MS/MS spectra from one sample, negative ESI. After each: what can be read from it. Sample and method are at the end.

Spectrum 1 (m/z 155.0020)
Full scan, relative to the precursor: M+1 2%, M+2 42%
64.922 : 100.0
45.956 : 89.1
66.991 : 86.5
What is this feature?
Best ion formula, uncertain: C3H7O5S-. This scan alone may not settle the call. RT 15.5 min. Collision energy 77.

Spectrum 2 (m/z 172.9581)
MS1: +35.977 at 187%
154.948 : 100.0 [C2H3O4S2- (H2O lost)]
76.970 : 35.3 [CHO2S- (CH4O3S lost)]
136.938 : 6.6 [C2HO3S2- (2 H2O lost)]
143.073 : 4.2
Which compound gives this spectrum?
Best ion formula, uncertain: C2H5O5S2-. This scan alone may not settle the call. RT 15.4 min. Collision energy 77.

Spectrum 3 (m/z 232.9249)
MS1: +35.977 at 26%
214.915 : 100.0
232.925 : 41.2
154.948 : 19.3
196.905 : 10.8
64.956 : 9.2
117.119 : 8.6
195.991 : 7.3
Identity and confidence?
Likely inorganic or metal-containing ion. RT 15.5 min. Collision energy 77.

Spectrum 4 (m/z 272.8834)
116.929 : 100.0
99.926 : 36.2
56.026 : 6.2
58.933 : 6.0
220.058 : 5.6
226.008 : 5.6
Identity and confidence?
Likely inorganic or metal-containing ion. RT 15.5 min. Collision energy 77.

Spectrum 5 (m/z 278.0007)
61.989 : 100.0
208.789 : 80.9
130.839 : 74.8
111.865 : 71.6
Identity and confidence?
Likely inorganic or metal-containing ion. RT 15.4 min. Collision energy 77.

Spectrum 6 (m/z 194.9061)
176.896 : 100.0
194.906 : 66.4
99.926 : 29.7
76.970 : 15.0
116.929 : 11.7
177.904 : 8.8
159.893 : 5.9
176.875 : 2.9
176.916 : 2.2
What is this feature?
Likely inorganic or metal-containing ion. RT 15.4 min. Collision energy 77.

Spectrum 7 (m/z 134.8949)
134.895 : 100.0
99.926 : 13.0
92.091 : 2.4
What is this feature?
Likely inorganic or metal-containing ion. This scan alone may not settle the call. RT 15.4 min. Collision energy 77.

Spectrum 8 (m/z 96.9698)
78.959 : 100.0 [CClO2- (H2O lost)]
96.970 : 33.2 [CH2ClO3- (precursor)]
79.958 : 6.5
Which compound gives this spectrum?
Best ion formula, uncertain: CH2ClO3-. This scan alone may not settle the call. RT 15.5 min. Collision energy 77.
Structure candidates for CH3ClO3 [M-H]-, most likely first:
  0.21 chloromethanetriol, OC(O)(O)Cl
  0.79 something else

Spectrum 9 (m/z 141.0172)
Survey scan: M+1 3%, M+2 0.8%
59.014 : 100.0 [C2H3O2- (C2H3NaO2 lost)]
Which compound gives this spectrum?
Best ion formula, uncertain: C4H6NaO4-. Another ion of the same compound would help confirm this. RT 15.5 min. Collision energy 77.

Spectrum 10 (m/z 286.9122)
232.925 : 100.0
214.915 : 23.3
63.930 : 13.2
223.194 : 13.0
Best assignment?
Likely inorganic or metal-containing ion. RT 15.5 min. Collision energy 77.

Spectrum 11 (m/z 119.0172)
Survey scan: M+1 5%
119.017 : 100.0 [C4H7O2S- (precursor)]
76.970 : 61.3 [CHO2S- (C3H6 lost)]
60.975 : 14.2 [CHOS- (C3H6O lost)]
101.007 : 10.2 [C4H5OS- (H2O lost)]
59.968 : 7.3
Annotation?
Best ion formula, uncertain: C4H7O2S-. Class: Sulfonyls. RT 15.5 min. Collision energy 77.

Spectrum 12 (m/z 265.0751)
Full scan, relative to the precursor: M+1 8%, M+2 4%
59.014 : 100.0 [C2H3O2-]
69.013 : 25.9
72.892 : 21.5
Annotation?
Ion formula C10H17O6S-; adduct and structure open. This scan alone may not settle the call. RT 15.4 min. Collision energy 77.

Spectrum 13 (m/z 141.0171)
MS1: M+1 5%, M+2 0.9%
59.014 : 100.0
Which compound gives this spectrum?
Probably not a sample metabolite as such: salt cluster ion, C4H6O4Na-. This scan alone may not settle the call. RT 15.4 min. Collision energy 77.

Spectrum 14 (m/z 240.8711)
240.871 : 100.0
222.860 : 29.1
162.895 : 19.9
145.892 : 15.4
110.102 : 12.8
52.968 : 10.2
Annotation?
Likely inorganic or metal-containing ion. RT 15.4 min. Collision energy 77.

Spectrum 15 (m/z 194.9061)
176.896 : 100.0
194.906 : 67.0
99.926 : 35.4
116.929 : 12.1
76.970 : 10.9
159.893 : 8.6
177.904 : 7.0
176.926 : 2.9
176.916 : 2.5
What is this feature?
Likely inorganic or metal-containing ion. RT 15.5 min. Collision energy 77.

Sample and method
Sample origin: Escherichia coli
MS platform: Thermo Orbitrap Exploris 240
Preparation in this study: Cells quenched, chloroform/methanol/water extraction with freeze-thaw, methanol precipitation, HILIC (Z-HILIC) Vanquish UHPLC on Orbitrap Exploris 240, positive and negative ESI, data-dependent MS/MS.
Time: 0 h
Dose: 4x MIC
Strain: clinical isolate
Material: bacterial cell pellet
Project: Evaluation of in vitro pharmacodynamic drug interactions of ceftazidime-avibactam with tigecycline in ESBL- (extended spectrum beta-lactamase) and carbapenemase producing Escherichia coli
